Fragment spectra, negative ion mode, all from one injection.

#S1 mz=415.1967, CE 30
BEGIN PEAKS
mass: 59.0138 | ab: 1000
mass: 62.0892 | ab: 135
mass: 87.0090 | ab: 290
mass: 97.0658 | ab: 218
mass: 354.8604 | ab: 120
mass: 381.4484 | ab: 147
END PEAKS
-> Best ion formula, uncertain: C20H31O9-. The spectrum may be mixed. It comes off at 973 s.
Peaks: 59.0138 C2H3O2- | 87.0090 C3H3O3- | 97.0658 C6H9O-

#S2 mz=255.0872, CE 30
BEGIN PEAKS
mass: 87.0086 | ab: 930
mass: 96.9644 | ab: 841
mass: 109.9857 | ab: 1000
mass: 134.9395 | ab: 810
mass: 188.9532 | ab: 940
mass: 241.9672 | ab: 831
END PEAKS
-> Best ion formula, uncertain: C12H15O6-. The spectrum may be mixed. It comes off at 973 s.

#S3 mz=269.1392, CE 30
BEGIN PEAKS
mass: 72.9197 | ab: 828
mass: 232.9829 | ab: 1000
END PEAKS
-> Ion formula C14H21O5-; adduct and structure open. A better scan would help confirm this. The spectrum may be mixed. It comes off at 973 s.

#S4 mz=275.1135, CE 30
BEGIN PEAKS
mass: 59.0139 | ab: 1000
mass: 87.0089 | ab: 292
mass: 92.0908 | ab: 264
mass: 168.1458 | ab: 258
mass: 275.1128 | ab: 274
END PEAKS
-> Best ion formula, uncertain: C12H19O7-. The spectrum may be mixed. It comes off at 973 s.
Peaks: 59.0139 C2H3O2- | 87.0089 C3H3O3- | 275.1128 C12H19O7- precursor

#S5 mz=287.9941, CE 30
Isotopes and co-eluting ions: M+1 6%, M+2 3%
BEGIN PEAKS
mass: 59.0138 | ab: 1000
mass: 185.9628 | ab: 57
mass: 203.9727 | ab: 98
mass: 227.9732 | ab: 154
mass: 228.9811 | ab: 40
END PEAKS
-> Precursor loses C2H4O2 to 227.9732. Tentative formulas, best first: C8H8N3O5P2-, score 0.63. If right, neutral C8H9N3O5P2, [M-H]-. Under C8H8N3O5P2-: main product ions: 227.9732 C6H4N3O3P2-, 203.9727 C4H4N3O3P2-, 59.0138 C2H3O2-. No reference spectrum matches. It comes off at 973 s.

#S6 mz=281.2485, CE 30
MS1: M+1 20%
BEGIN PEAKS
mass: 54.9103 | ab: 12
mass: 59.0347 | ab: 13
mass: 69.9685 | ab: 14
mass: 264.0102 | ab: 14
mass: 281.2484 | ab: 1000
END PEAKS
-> Best ion formula, uncertain: C18H33O2-. A better scan would help confirm this. It comes off at 973 s.

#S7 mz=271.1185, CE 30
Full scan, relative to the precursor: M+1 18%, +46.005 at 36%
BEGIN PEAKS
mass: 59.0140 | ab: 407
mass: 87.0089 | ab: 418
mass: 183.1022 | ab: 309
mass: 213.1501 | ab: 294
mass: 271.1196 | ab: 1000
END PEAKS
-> Best ion formula, uncertain: C13H19O6-. It comes off at 973 s.
Peaks: 59.0140 C2H3O2- | 87.0089 C3H3O3- | 183.1022 C10H15O3- (loss of C3H4O3) | 271.1196 C13H19O6- precursor

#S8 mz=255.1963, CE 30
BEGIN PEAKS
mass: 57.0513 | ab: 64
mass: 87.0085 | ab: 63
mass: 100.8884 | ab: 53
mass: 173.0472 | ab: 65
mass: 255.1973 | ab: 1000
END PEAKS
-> Best ion formula, uncertain: C15H27O3-. The spectrum may be mixed. It comes off at 973 s.

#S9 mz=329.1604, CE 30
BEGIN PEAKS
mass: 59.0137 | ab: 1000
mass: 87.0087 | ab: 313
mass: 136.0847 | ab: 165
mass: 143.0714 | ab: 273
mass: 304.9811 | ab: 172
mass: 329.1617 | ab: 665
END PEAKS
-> Best ion formula, uncertain: C16H25O7-. A better scan would help confirm this. The spectrum may be mixed. It comes off at 974 s.
Peaks: 59.0137 C2H3O2- | 87.0087 C3H3O3- | 143.0714 C7H11O3- | 329.1617 C16H25O7- precursor

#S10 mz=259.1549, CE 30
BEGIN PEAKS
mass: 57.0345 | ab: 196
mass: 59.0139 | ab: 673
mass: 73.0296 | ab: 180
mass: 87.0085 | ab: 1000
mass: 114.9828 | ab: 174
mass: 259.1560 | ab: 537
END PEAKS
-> Likely formula C13H24O5 ([M-H]-, ion C13H23O5-). The spectrum may be mixed. It comes off at 974 s.
Peaks: 57.0345 C3H5O- | 59.0139 C2H3O2- | 73.0296 C3H5O2- | 87.0085 C3H3O3- | 259.1560 C13H23O5- precursor

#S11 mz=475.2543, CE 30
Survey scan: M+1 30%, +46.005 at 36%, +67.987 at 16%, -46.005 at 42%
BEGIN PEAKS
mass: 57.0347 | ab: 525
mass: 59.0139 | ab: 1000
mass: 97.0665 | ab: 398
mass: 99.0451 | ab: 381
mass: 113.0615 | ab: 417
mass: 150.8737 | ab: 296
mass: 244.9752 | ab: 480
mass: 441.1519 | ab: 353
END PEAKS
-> Best ion formula, uncertain: C23H39O10-. A better scan would help confirm this. It comes off at 974 s.
Peaks: 57.0347 C3H5O- | 59.0139 C2H3O2- | 97.0665 C6H9O- | 99.0451 C5H7O2- | 113.0615 C6H9O2-

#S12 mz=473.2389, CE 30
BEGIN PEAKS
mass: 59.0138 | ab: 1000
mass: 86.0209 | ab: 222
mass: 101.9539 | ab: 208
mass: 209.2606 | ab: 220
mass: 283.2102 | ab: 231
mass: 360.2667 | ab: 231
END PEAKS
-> Best ion formula, uncertain: C23H37O10-. Another ion of the same compound would help confirm this. The spectrum may be mixed. It comes off at 974 s.

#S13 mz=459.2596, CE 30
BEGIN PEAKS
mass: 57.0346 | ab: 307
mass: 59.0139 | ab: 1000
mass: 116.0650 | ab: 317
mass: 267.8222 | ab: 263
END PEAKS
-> Best ion formula, uncertain: C23H39O9-. A better scan would help confirm this. The spectrum may be mixed. It comes off at 974 s.
Peaks: 57.0346 C3H5O- | 59.0139 C2H3O2-

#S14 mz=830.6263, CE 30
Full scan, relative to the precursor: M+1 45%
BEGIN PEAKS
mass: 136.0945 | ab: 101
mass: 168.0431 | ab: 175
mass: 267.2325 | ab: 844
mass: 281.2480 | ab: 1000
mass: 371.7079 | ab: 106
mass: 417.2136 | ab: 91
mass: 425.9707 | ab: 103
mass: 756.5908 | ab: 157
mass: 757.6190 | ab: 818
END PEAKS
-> Likely formula C44H86NO7P ([M+CH3COO]-, ion C46H89NO9P-). It comes off at 974 s.
Peaks: 168.0431 C4H11NO4P- | 267.2325 C17H31O2- | 281.2480 C18H33O2- | 756.5908 C43H83NO7P- (loss of C3H6O2)

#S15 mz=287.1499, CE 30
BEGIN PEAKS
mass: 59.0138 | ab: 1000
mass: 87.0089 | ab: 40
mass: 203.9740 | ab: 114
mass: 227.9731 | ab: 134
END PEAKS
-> Best ion formula, uncertain: C14H23O6-. The spectrum may be mixed. It comes off at 974 s.
Peaks: 59.0138 C2H3O2- | 87.0089 C3H3O3-

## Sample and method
Source: Caenorhabditis elegans
Mass spectrometer: Thermo Orbitrap ID-X Tribrid
Preparation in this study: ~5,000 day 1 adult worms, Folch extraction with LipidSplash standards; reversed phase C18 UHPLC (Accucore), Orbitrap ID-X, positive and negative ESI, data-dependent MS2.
Medium: NGM plates with OP50, 51 mM NaCl
Time: day 1 adult
Genotype: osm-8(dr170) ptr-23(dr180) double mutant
Method: negative mode lipidomics, C18
Material: whole worms (day 1 adults)
Study: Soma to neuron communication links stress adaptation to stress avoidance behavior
